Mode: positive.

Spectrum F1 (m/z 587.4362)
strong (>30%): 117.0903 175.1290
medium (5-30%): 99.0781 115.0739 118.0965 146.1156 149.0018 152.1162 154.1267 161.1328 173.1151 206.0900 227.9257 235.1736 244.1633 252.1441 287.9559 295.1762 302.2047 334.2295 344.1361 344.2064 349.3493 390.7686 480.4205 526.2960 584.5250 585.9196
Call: Low-mass fragments fit 152.1162 C8H14N3+, 117.0903 C6H13O2+. Eluted at 9.2 min.

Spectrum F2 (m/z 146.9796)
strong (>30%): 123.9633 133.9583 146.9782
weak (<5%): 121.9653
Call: Likely inorganic or metal-containing ion. Eluted at 9.2 min.

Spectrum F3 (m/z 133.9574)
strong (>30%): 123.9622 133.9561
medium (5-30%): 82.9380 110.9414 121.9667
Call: Likely inorganic or metal-containing ion. Eluted at 9.2 min.

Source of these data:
Species: Homo sapiens
MS platform: maXis impact HD
Material: stool (fecal swab)
Method: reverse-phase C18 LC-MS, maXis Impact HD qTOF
Extract: 90% ethanol-water
Title: American Gut Phase 1 - Metabolomics
Repository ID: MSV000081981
